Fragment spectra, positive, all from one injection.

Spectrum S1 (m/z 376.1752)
above 30% of base peak | 337.104 149.060 [C9H9O2+ (*CCOC(=O)c1ccccc1)]
10-30% | 150.063 105.034 [C7H5O+ benzoyl]
below 10% | 111.081
Annotation: Likely Triethylene glycol dibenzoate, O=C(OCCOCCOCCOC(=O)c1ccccc1)c1ccccc1 (C20H22O6, [M+NH4]+). Class: Benzene and substituted derivatives. (p = 0.88). tR 5.1 min.
Candidates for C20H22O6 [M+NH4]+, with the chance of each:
- Triethylene glycol dibenzoate, O=C(OCCOCCOCCOC(=O)c1ccccc1)c1ccccc1 0.88
- none of these 0.12

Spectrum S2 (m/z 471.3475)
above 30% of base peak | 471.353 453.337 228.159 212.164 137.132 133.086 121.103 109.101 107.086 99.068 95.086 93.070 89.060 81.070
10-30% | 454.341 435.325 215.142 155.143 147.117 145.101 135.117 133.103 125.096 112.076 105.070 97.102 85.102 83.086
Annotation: Mass differences fit H2O to 453.337, 2 H2O to 435.325. By mass alone: 147.117 C11H15+, 145.101 C11H13+, 137.132 C10H17+, 135.117 C10H15+, 125.096 C8H13O+, 112.076 C6H10NO+, 109.101 C8H13+, 107.086 C8H11+, 105.070 C8H9+, 97.102 C7H13+, 95.086 C7H11+, 93.070 C7H9+, 89.060 C4H9O2+, 85.102 C6H13+, 83.086 C6H11+, 81.070 C6H9+. Formula: undetermined. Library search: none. tR 5.1 min.

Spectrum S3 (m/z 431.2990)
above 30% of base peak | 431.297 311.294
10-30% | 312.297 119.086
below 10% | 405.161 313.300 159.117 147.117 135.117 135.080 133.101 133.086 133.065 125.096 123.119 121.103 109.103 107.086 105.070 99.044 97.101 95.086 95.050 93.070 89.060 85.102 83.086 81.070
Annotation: By mass alone: 159.117 C12H15+, 147.117 C11H15+, 135.117 C10H15+, 119.086 C9H11+, 107.086 C8H11+, 105.070 C8H9+, 99.044 C5H7O2+, 97.101 C7H13+, 95.086 C7H11+, 95.050 C6H7O+, 93.070 C7H9+, 89.060 C4H9O2+, 85.102 C6H13+, 83.086 C6H11+, 81.070 C6H9+. Formula: undetermined. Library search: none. tR 5.1 min.

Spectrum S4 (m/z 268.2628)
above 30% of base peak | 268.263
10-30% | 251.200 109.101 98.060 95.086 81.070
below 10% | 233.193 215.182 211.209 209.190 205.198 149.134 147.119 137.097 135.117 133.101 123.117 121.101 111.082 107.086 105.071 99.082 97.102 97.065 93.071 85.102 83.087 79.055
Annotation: Mass differences fit C3H9N to 209.190. By mass alone: 123.117 C9H15+, 109.101 C8H13+, 98.060 C5H8NO+, 97.102 C7H13+, 97.065 C6H9O+, 95.086 C7H11+, 85.102 C6H13+, 81.070 C6H9+. Ranked ion formulas (unconfirmed): C17H34NO+ 0.38. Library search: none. tR 5.1 min.

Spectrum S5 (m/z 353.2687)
above 30% of base peak | 261.221 [C18H29O+ loss of C3H8O3] 243.210 [C18H27+] 149.133 [C11H17+] 135.117 [C10H15+] 121.101 [C9H13+] 109.101 [C8H13+] 107.086 [C8H11+] 95.086 [C7H11+] 93.070 [C7H9+] 81.070 [C6H9+]
10-30% | 262.224 173.132 [C13H17+] 163.148 [C12H19+] 161.132 [C12H17+] 159.117 [C12H15+] 149.096 [C10H13O+] 147.117 [C11H15+] 145.101 [C11H13+] 133.101 131.087 123.117 [C9H15+] 119.086 [C9H11+] 111.082 105.070 [C8H9+] 99.081 [C6H11O+] 91.055 [C7H7+] 83.086 [C6H11+] 79.055 [C6H7+]
Annotation: Tentatively the lipid MG 18:3 (C21H36O4, [M+H]+). (p = 0.56). tR 5.1 min.

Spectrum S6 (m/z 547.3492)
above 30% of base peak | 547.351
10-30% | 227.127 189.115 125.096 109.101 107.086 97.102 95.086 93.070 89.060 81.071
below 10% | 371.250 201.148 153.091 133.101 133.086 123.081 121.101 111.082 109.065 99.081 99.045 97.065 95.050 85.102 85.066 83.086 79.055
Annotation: By mass alone: 125.096 C8H13O+, 123.081 C8H11O+, 121.101 C9H13+, 109.101 C8H13+, 109.065 C7H9O+, 107.086 C8H11+, 99.081 C6H11O+, 99.045 C5H7O2+, 97.102 C7H13+, 97.065 C6H9O+, 95.086 C7H11+, 95.050 C6H7O+, 93.070 C7H9+, 89.060 C4H9O2+, 85.102 C6H13+, 83.086 C6H11+, 81.071 C6H9+, 79.055 C6H7+. Ranked ion formulas (unconfirmed): C28H51O10+ 0.22; C29H47N4O6+ 0.09. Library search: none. tR 5.1 min.

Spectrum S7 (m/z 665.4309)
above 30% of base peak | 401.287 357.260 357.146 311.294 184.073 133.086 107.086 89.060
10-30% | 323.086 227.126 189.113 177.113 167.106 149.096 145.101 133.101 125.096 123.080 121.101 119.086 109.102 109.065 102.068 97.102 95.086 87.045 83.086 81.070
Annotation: By mass alone: 145.101 C11H13+, 123.080 C8H11O+, 121.101 C9H13+, 119.086 C9H11+, 109.102 C8H13+, 109.065 C7H9O+, 107.086 C8H11+, 97.102 C7H13+, 95.086 C7H11+, 89.060 C4H9O2+, 87.045 C4H7O2+, 83.086 C6H11+, 81.070 C6H9+. Formula: undetermined. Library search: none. tR 5.1 min.

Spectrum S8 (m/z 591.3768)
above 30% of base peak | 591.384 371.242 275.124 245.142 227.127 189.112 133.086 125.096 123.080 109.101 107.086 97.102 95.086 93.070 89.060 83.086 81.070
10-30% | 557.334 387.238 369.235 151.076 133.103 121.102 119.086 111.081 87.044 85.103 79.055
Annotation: By mass alone: 125.096 C8H13O+, 123.080 C8H11O+, 121.102 C9H13+, 119.086 C9H11+, 111.081 C7H11O+, 109.101 C8H13+, 107.086 C8H11+, 97.102 C7H13+, 95.086 C7H11+, 93.070 C7H9+, 89.060 C4H9O2+, 87.044 C4H7O2+, 83.086 C6H11+, 81.070 C6H9+, 79.055 C6H7+. Formula: undetermined. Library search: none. tR 5.1 min.

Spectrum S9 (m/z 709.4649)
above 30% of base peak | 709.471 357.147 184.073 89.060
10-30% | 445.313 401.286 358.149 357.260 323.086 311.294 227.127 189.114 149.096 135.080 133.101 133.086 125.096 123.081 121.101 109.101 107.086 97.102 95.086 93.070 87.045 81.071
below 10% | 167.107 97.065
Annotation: By mass alone: 149.096 C10H13O+, 125.096 C8H13O+, 123.081 C8H11O+, 121.101 C9H13+, 109.101 C8H13+, 107.086 C8H11+, 97.102 C7H13+, 97.065 C6H9O+, 95.086 C7H11+, 93.070 C7H9+, 89.060 C4H9O2+, 87.045 C4H7O2+, 81.071 C6H9+. Formula: undetermined. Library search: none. tR 5.1 min.

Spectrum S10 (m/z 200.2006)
above 30% of base peak | 200.201 [precursor]
10-30% | 88.076 [C4H10NO+]
below 10% | 183.119 181.159 159.119 146.962 145.103 131.086 130.123 [C7H16NO+ loss of C5H10] 128.952 127.113 121.102 116.107 [C6H14NO+ loss of C6H12] 114.056 109.102 [C8H13+ loss of C4H13NO] 107.087 102.092 [C5H12NO+ loss of C7H14] 100.076 [C5H10NO+] 99.045 97.102 [C7H13+] 95.087 93.071 85.102 [C6H13+] 85.066 [C5H9O+] 83.086 [C6H11+] 81.071
Annotation: Likely Dodecanamide, CCCCCCCCCCCC(N)=O or a close isomer (C12H25NO, [M+H]+). (p = 0.73). tR 5.1 min.
Candidates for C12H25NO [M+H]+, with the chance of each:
- Dodecanamide, CCCCCCCCCCCC(N)=O 0.73
- none of these 0.27

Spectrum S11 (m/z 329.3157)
above 30% of base peak | 268.263 [C17H34NO+ loss of C2H7NO]
10-30% | 329.316 [precursor] 269.266
below 10% | 121.101 [C9H13+] 109.101 [C8H13+] 95.086 [C7H11+] 81.070 [C6H9+]
Annotation: Likely N,N-dimethyl-3-(tetradecanoylamino)propan-1-amine oxide, CCCCCCCCCCCCCC(=O)NCCC[N+](C)(C)[O-] or a close isomer (C19H40N2O2, [M+H]+). Class: Fatty Acyls. (p = 0.70). tR 5.1 min.
Candidates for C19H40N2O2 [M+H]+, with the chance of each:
- N,N-dimethyl-3-(tetradecanoylamino)propan-1-amine oxide, CCCCCCCCCCCCCC(=O)NCCC[N+](C)(C)[O-] 0.70
- none of these 0.30

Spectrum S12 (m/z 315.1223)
above 30% of base peak | 149.060 [C9H9O2+]
10-30% | 150.063 105.034 [C7H5O+]
below 10% | 187.111 [C13H15O+]
Annotation: Likely Diethylene glycol dibenzoate, O=C(OCCOCCOC(=O)c1ccccc1)c1ccccc1 or a close isomer (C18H18O5, [M+H]+). (p = 0.89). tR 5.2 min.
Candidates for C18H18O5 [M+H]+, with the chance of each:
- Diethylene glycol dibenzoate, O=C(OCCOCCOC(=O)c1ccccc1)c1ccccc1 0.42
- none of these 0.58

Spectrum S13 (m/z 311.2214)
above 30% of base peak | 293.211 [C18H29O3+ loss of H2O] 268.263
10-30% | 294.214
below 10% | 295.223 275.200 [C18H27O2+ loss of 2 H2O] 125.096 [C8H13O+] 121.101 109.101 [C8H13+] 107.086 [C8H11+] 99.081 [C6H11O+] 97.101 [C7H13+] 95.086 [C7H11+] 93.070 90.055 83.086 [C6H11+] 81.070 [C6H9+]
Annotation: Likely formula C18H30O4 ([M+H]+, ion C18H31O4+). (p = 0.84). tR 5.2 min.

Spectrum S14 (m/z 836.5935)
above 30% of base peak | 133.086 89.060 [C4H9O2+] 85.102 [C6H13+]
10-30% | 819.560 177.115 [C11H15NO+•] 125.000 117.091 [C6H13O2+] 87.044 [C4H7O2+]
below 10% | 820.562 [C39H82NO16+ loss of CH4] 679.398 447.345 [C28H47O4+] 311.294 [C20H39O2+] 273.242 [C16H33O3+] 229.216 [C14H29O2+] 227.131 221.141 184.073 169.026 141.164 [C10H21+] 131.070 [C6H11O3+] 125.096 107.087 99.117 [C7H15+] 97.103 90.063 83.086 [C6H11+] 81.071
Annotation: Tentatively CCCCCCCCCCOCCOCCOCCOCCOCCOCCOCCOCCOCCOCCOCCOCCOCCOCCOCCO or a related isomer (C40H82O16, [M+NH4]+). Class: Organooxygen compounds. (p = 0.52). tR 5.2 min.
Candidates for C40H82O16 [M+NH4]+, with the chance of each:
- CCCCCCCCCCOCCOCCOCCOCCOCCOCCOCCOCCOCCOCCOCCOCCOCCOCCOCCO 0.43
- none of these 0.57

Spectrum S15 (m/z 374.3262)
above 30% of base peak | 255.231 [C16H31O2+]
10-30% | 374.326 [precursor] 256.235
Annotation: Likely bis(2-hydroxyethyl)-methyl-(2-tetradecanoyloxyethyl)azanium, CCCCCCCCCCCCCC(=O)OCC[N+](C)(CCO)CCO or a close isomer (C21H44NO4, [M]+). (p = 0.73). tR 5.2 min.
Candidates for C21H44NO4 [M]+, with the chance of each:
- bis(2-hydroxyethyl)-methyl-(2-tetradecanoyloxyethyl)azanium, CCCCCCCCCCCCCC(=O)OCC[N+](C)(CCO)CCO 0.73
- none of these 0.27

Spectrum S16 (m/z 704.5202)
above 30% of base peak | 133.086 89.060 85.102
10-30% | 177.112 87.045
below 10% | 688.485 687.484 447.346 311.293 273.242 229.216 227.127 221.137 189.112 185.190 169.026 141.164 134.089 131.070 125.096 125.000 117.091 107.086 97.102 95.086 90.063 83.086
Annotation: Ranked ion formulas (unconfirmed): C38H75NO8P+ 0.62. If right, neutral C38H74NO8P, [M+H]+. Assuming C38H75NO8P+: fragments: 273.242 C16H33O3+, 229.216 C14H29O2+, 227.127 C12H19O4+, 125.096 C8H13O+, 125.000 C2H6O4P+, 117.091 C6H13O2+, 97.102 C7H13+, 87.045 C4H7O2+, 85.102 C6H13+, 83.086 C6H11+. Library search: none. tR 5.2 min.

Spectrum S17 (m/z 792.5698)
above 30% of base peak | 133.086 89.060 [C4H9O2+] 85.102 [C6H13+]
10-30% | 775.534 177.112 [C8H17O4+] 117.091 [C6H13O2+] 87.045 [C4H7O2+]
below 10% | 776.537 [C37H78NO15+ loss of CH4] 447.347 273.242 [C16H33O3+] 229.216 [C14H29O2+] 227.127 [C12H19O4+] 221.138 189.112 185.190 169.026 141.164 [C10H21+] 134.089 131.070 125.096 [C8H13O+] 125.000 99.117 97.102 [C7H13+] 90.063 83.086 [C6H11+]
Annotation: Tentatively CCCCCCCCCCOCCOCCOCCOCCOCCOCCOCCOCCOCCOCCOCCOCCOCCOCCO or a related isomer (C38H78O15, [M+NH4]+). Class: Organooxygen compounds. This scan alone may not settle the call. (p = 0.56). tR 5.2 min.
Candidates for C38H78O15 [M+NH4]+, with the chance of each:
- CCCCCCCCCCOCCOCCOCCOCCOCCOCCOCCOCCOCCOCCOCCOCCOCCOCCO 0.56
- none of these 0.44

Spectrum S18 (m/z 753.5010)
above 30% of base peak | 753.496 [precursor]
10-30% | 89.060 [C4H9O2+]
below 10% | 533.365 [C26H54NaO9+] 489.339 [C24H50NaO8+] 445.313 [C22H46NaO7+] 421.341 402.290 401.286 [C20H42NaO6+] 367.113 357.260 [C18H38NaO5+] 323.086 311.294 [C20H39O2+] 309.278 [C20H37O2+] 227.127 [C12H19O4+] 189.114 184.073 [C9H12O4+•] 149.098 133.086 125.096 [C8H13O+] 121.103 109.103 107.086 [C8H11+] 97.101 [C7H13+] 95.087 93.070 [C7H9+] 87.044 [C4H7O2+] 83.087 81.070 [C6H9+]
Annotation: Best ion formula, uncertain: C36H74NaO14+. Another ion of the same compound would help confirm this. (p = 0.58). tR 5.2 min.

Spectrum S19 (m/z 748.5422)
above 30% of base peak | 133.086 89.060 [C4H9O2+] 85.102 [C6H13+]
10-30% | 731.509 177.112 [C8H17O4+] 87.044 [C4H7O2+]
below 10% | 732.512 [C35H74NO14+ loss of CH4] 447.346 273.242 [C16H33O3+] 229.216 [C14H29O2+] 227.127 [C12H19O4+] 221.137 189.112 [C9H17O4+] 169.026 141.164 [C10H21+] 134.089 131.070 125.096 [C8H13O+] 125.000 117.091 [C6H13O2+] 109.101 107.086 99.117 97.102 [C7H13+] 95.086 90.063 83.086 [C6H11+]
Annotation: Likely formula C36H74O14 ([M+NH4]+, ion C36H78NO14+). This scan alone may not settle the call. (p = 0.73). tR 5.2 min.
Candidates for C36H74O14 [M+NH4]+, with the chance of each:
- CCCCCCCCCCOCCOCCOCCOCCOCCOCCOCCOCCOCCOCCOCCOCCOCCO 0.28
- none of these 0.72

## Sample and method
Listed for the study as a whole: Homo sapiens, environmental samples
Instrument: Orbitrap (Q-Exactive)
Preparation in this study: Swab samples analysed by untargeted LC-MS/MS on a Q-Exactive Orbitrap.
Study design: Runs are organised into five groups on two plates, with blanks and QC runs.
Material: swab
MassIVE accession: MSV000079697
